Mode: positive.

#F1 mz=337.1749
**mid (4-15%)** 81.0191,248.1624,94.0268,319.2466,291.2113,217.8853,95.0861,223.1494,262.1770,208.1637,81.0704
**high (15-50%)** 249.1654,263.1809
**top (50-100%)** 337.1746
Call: Low-mass fragments fit 95.0861 C7H11+, 81.0704 C6H9+. No formula scored well. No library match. The spectrum may be mixed. It comes off at 7.5 min. CE 40.

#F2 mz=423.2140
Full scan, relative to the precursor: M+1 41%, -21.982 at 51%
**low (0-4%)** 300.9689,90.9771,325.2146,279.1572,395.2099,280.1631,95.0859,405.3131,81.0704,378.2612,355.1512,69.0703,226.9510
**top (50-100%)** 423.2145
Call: Best ion formula, uncertain: C24H32NaO5+. A better scan would help confirm this. It comes off at 7.5 min. CE 40.

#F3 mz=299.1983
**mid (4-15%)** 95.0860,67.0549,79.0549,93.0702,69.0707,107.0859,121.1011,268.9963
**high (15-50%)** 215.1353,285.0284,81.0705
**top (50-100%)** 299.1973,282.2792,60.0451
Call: Low-mass fragments fit 121.1011 C9H13+, 107.0859 C8H11+, 95.0860 C7H11+, 93.0702 C7H9+, 81.0705 C6H9+, 79.0549 C6H7+, 69.0707 C5H9+, 67.0549 C5H7+, 60.0451 C2H6NO+. No formula scored well. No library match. The spectrum may be mixed. It comes off at 7.5 min. CE 40.

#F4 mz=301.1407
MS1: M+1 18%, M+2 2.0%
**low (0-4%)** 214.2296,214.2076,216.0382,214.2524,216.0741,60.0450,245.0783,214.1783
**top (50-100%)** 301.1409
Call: Best ion formula, uncertain: C16H22NaO4+. May be an in-source fragment. It comes off at 7.5 min. CE 40.

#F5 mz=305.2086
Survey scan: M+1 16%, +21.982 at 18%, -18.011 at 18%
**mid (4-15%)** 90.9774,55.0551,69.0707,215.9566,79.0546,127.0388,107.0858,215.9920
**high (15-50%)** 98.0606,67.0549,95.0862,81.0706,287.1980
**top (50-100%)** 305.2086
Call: Precursor loses H2O to 287.1980. Low-mass fragments fit 107.0858 C8H11+, 98.0606 C5H8NO+, 95.0862 C7H11+, 81.0706 C6H9+, 79.0546 C6H7+, 67.0549 C5H7+. No formula scored well. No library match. It comes off at 7.5 min. CE 40.

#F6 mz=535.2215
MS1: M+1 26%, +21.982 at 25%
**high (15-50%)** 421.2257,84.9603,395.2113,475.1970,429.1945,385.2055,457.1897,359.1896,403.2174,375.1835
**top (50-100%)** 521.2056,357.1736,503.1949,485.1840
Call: Precursor loses C6H8O6 to 359.1896. No formula scored well. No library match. It comes off at 7.5 min. CE 40.

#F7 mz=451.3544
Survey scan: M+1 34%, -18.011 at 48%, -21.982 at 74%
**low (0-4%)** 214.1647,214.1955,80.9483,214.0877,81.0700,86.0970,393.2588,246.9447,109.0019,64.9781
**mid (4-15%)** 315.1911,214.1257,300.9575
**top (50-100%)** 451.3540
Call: Low-mass fragments fit 86.0970 C5H12N+, 81.0700 C6H9+. Possible markers: 86.0970 (leucine or isoleucine immonium). No formula scored well. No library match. It comes off at 7.5 min. CE 40.

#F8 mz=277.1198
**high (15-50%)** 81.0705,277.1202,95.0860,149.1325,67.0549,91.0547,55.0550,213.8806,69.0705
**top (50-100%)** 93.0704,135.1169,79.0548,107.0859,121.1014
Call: Candidate ion formulas, none certain: C12H22O5P+ (86% of fragment height). If right, neutral C12H21O5P, [M+H]+. If C12H22O5P+: fragments: 149.1325 C11H17+, 135.1169 C10H15+, 121.1014 C9H13+, 107.0859 C8H11+, 95.0860 C7H11+, 93.0704 C7H9+, 91.0547 C7H7+, 81.0705 C6H9+, 79.0548 C6H7+, 69.0705 C5H9+, 67.0549 C5H7+, 55.0550 C4H7+. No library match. The spectrum may be mixed. It comes off at 7.5 min. CE 40.

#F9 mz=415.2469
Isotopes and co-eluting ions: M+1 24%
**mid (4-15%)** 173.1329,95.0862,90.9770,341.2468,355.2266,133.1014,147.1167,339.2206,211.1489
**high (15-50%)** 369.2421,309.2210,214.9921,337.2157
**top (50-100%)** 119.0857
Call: Precursor loses CH2O2 to 369.2421. Low-mass fragments fit 173.1329 C13H17+, 147.1167 C11H15+, 133.1014 C10H13+, 119.0857 C9H11+, 95.0862 C7H11+. Candidate ion formulas, none certain: C19H36N4O4P+ (78% of fragment height). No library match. It comes off at 7.5 min. CE 40.

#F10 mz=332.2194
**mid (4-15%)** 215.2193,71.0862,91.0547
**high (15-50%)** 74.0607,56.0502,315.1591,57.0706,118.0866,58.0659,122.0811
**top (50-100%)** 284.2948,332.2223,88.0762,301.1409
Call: Low-mass fragments fit 122.0811 C4H12NO3+, 118.0866 C5H12NO2+, 91.0547 C7H7+, 88.0762 C4H10NO+, 74.0607 C3H8NO+, 71.0862 C5H11+, 58.0659 C3H8N+, 57.0706 C4H9+, 56.0502 C3H6N+. No formula scored well. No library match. The spectrum may be mixed. It comes off at 7.5 min. CE 40.

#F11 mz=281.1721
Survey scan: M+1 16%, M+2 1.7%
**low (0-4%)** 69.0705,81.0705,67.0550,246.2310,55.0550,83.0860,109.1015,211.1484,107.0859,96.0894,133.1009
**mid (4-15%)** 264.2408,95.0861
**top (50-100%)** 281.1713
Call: Low-mass fragments fit 109.1015 C8H13+, 95.0861 C7H11+, 83.0860 C6H11+, 81.0705 C6H9+, 69.0705 C5H9+, 67.0550 C5H7+, 55.0550 C4H7+. No formula scored well. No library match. It comes off at 7.5 min. CE 40.

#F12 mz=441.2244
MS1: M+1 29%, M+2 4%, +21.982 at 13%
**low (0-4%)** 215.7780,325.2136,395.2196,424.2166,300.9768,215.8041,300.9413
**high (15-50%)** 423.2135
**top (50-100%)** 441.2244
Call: Likely formula C24H34O6 ([M+Na]+, ion C24H34NaO6+). It comes off at 7.5 min. CE 40.

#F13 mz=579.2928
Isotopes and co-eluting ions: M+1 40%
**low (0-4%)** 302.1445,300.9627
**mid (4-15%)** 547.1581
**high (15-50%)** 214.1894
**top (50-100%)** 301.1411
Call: Best ion formula, uncertain: C32H44NaO8+. A better scan would help confirm this. Confidence 0.89. It comes off at 7.5 min. CE 40.
Peak formulas, by exact mass: m/z 301.1411 C16H22NaO4+

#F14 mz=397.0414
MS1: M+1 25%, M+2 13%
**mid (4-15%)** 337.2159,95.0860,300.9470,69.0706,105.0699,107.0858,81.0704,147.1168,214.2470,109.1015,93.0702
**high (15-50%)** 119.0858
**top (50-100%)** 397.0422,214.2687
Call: Low-mass fragments fit 147.1168 C11H15+, 119.0858 C9H11+, 109.1015 C8H13+, 107.0858 C8H11+, 105.0699 C8H9+, 95.0860 C7H11+, 93.0702 C7H9+, 81.0704 C6H9+, 69.0706 C5H9+. No formula scored well. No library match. It comes off at 7.5 min. CE 40.

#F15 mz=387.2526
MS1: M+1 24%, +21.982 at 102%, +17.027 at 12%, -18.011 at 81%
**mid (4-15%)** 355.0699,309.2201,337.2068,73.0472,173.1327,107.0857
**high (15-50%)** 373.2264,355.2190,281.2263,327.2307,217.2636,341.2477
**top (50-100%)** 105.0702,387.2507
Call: Precursor loses CH2O2 to 341.2477. Low-mass fragments fit 173.1327 C13H17+, 107.0857 C8H11+, 105.0702 C8H9+. No formula scored well. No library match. It comes off at 7.5 min. CE 40.

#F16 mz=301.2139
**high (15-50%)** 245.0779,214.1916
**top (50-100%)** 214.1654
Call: Ion formula C18H30NaO2+; adduct and structure open. This ion alone may not settle the call. The spectrum may be mixed. It comes off at 7.5 min. CE 40.

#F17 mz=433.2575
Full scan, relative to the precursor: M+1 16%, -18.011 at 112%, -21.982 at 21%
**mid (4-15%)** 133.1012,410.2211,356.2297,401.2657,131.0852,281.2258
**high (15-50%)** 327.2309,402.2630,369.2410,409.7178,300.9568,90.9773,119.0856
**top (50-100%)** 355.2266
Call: Best ion formula, uncertain: C25H37O6+. Confidence 0.50. It comes off at 7.5 min. CE 40.
Peak formulas, by exact mass: m/z 119.0856 C9H11+; m/z 131.0852 C10H11+; m/z 133.1012 C10H13+; m/z 355.2266 C23H31O3+ (C2H6O3 lost)

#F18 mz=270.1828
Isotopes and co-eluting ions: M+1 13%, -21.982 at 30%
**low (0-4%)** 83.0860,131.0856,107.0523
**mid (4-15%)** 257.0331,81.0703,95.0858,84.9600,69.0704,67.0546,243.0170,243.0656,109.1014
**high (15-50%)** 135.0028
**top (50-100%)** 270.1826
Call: Ion formula C16H25NNaO+; adduct and structure open. This ion alone may not settle the call. It comes off at 7.5 min. CE 40.

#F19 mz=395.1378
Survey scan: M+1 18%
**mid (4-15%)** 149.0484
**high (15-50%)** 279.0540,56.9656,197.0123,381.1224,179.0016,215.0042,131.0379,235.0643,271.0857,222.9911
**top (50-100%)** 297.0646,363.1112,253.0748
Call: Probably not a sample metabolite as such: calcium adduct ion, CaC18H27O7+. Confidence 0.51. It comes off at 7.5 min. CE 40.

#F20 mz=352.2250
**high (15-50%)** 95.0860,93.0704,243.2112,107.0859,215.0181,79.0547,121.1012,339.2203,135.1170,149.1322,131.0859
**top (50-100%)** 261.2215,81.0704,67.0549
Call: Candidate ion formulas, none certain: C16H35NO5P+ (86% of fragment height). If C16H35NO5P+: assigned ions: 149.1322 C11H17+, 135.1170 C10H15+, 131.0859 C10H11+, 121.1012 C9H13+, 107.0859 C8H11+, 95.0860 C7H11+, 93.0704 C7H9+, 81.0704 C6H9+, 79.0547 C6H7+, 67.0549 C5H7+. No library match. The spectrum may be mixed. It comes off at 7.5 min. CE 40.

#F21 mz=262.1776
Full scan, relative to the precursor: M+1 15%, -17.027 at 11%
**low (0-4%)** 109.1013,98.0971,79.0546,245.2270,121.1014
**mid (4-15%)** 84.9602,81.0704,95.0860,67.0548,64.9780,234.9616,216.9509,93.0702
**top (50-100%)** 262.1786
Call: Low-mass fragments fit 121.1014 C9H13+, 109.1013 C8H13+, 98.0971 C6H12N+, 95.0860 C7H11+, 93.0702 C7H9+, 81.0704 C6H9+, 79.0546 C6H7+, 67.0548 C5H7+. No formula scored well. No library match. It comes off at 7.5 min. CE 40.

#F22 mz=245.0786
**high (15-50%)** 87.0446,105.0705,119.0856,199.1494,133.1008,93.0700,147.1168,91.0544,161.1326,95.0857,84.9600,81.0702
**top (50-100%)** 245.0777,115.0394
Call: Low-mass fragments fit 119.0856 C9H11+, 115.0394 C5H7O3+, 105.0705 C8H9+, 95.0857 C7H11+, 93.0700 C7H9+, 91.0544 C7H7+, 87.0446 C4H7O2+, 81.0702 C6H9+. Possible markers: 91.0544 (benzyl or tropylium). No formula scored well. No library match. The spectrum may be mixed. It comes off at 7.5 min. CE 40.

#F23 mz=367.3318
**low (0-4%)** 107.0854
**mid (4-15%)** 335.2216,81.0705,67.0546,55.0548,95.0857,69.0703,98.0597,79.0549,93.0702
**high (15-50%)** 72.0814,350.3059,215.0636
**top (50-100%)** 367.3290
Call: Precursor loses NH3 to 350.3059. Low-mass fragments fit 107.0854 C8H11+, 95.0857 C7H11+, 93.0702 C7H9+, 81.0705 C6H9+, 79.0549 C6H7+, 72.0814 C4H10N+, 69.0703 C5H9+, 67.0546 C5H7+, 55.0548 C4H7+. No formula scored well. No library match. The spectrum may be mixed. It comes off at 7.5 min. CE 40.

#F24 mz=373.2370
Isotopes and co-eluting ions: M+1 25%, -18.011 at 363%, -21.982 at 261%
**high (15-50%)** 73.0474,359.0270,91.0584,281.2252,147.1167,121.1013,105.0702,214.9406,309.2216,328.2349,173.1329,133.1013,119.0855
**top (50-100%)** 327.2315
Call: Precursor loses CH2O2 to 327.2315, CH2O2 + H2O to 309.2216. Low-mass fragments fit 173.1329 C13H17+, 147.1167 C11H15+, 133.1013 C10H13+, 121.1013 C9H13+, 119.0855 C9H11+, 105.0702 C8H9+. No formula scored well. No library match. It comes off at 7.5 min. CE 40.

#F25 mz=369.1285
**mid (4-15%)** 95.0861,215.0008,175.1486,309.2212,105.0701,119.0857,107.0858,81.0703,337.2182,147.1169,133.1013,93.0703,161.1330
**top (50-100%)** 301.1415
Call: Low-mass fragments fit 161.1330 C12H17+, 147.1169 C11H15+, 133.1013 C10H13+, 119.0857 C9H11+, 107.0858 C8H11+, 105.0701 C8H9+, 95.0861 C7H11+, 93.0703 C7H9+, 81.0703 C6H9+. No formula scored well. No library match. The spectrum may be mixed. It comes off at 7.5 min. CE 40.

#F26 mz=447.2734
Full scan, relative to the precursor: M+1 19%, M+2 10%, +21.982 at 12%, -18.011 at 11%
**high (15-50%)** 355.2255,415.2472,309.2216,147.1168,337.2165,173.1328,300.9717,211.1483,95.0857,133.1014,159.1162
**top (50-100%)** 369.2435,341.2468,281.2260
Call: Low-mass fragments fit 173.1328 C13H17+, 147.1168 C11H15+, 133.1014 C10H13+, 95.0857 C7H11+. No formula scored well. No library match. It comes off at 7.5 min. CE 40.

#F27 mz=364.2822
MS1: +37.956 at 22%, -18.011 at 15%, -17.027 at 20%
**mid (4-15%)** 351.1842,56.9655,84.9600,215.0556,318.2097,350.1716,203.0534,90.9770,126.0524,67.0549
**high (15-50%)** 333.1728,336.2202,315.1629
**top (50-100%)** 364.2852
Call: Low-mass fragments fit 67.0549 C5H7+. No formula scored well. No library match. It comes off at 7.5 min. CE 40.

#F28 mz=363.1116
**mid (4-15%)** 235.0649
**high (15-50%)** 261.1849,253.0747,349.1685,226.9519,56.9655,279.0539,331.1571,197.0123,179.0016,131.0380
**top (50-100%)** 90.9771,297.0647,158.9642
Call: No formula scored well. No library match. The spectrum may be mixed. It comes off at 7.5 min. CE 40.

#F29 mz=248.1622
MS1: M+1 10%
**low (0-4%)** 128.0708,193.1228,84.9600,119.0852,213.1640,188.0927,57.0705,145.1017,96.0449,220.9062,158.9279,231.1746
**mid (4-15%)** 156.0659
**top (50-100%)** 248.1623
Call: Low-mass fragments fit 128.0708 C6H10NO2+, 96.0449 C5H6NO+, 57.0705 C4H9+. No formula scored well. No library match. It comes off at 7.5 min. CE 40.

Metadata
Organism or sample type: Triticum aestivum
MS platform: Thermo Q Exactive HF-X Orbitrap
This injection: material: grain; extract: 80% methanol; method: positive polarity, C18; strain: Zhoumai 22; sample source: wheat grains; cultivar: ZM22
Title: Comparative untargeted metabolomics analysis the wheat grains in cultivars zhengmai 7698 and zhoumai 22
